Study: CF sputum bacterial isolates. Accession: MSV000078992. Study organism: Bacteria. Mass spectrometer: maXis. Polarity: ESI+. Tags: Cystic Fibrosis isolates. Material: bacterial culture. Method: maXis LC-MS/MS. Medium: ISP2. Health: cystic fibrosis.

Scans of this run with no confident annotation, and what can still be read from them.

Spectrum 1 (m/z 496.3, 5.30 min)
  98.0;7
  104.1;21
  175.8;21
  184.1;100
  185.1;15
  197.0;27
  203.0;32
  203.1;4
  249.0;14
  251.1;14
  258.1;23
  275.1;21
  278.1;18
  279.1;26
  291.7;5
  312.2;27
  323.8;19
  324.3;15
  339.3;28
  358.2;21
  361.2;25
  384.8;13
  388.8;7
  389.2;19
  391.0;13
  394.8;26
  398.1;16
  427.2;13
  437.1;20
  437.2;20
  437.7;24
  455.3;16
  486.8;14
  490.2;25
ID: Tentative composition C24H51NO7P+.

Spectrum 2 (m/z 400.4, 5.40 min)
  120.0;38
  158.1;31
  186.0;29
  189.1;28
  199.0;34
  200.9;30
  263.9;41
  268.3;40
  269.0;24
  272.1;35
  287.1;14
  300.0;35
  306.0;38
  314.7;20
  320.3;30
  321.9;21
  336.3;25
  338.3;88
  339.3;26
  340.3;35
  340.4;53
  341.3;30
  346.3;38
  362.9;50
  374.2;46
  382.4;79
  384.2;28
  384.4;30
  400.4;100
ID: Tentative composition C24H50NO3+.

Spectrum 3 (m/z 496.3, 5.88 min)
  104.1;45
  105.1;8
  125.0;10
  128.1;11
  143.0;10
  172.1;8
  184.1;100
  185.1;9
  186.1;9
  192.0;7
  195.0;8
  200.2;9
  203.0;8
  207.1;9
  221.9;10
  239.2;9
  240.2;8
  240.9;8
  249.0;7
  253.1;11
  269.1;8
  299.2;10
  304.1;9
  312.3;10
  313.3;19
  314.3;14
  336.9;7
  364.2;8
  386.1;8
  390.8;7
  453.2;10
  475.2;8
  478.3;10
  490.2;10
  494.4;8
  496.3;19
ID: Composition C24H51NO7P+; not identified further.

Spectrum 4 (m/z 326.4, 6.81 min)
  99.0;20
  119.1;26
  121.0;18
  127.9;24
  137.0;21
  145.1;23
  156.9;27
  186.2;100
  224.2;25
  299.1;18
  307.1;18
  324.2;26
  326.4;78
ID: Tentative composition C22H48N+.

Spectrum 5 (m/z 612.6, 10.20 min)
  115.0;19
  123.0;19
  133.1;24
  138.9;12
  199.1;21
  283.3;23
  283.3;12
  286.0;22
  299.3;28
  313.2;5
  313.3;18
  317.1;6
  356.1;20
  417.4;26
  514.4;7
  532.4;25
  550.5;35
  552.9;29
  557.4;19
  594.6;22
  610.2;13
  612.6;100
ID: Tentative composition C38H78NO4+.

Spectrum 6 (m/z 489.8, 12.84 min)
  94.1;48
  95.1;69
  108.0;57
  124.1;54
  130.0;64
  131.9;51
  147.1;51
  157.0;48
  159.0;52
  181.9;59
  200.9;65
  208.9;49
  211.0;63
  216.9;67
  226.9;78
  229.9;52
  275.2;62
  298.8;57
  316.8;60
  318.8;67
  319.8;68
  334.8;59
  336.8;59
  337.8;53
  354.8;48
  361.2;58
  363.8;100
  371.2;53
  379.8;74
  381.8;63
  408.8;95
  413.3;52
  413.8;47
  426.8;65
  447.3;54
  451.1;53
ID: Reads as inorganic or metal-containing ion. Confidence 0.65.

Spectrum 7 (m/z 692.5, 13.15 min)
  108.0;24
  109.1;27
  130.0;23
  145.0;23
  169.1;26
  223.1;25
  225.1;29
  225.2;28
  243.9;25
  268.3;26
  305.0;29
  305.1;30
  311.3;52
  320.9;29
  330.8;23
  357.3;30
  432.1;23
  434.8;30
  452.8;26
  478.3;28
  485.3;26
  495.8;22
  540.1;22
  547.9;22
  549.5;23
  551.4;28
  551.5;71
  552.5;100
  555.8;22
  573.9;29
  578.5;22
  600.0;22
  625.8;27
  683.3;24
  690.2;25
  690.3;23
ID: Tentative composition C37H75NO8P+.
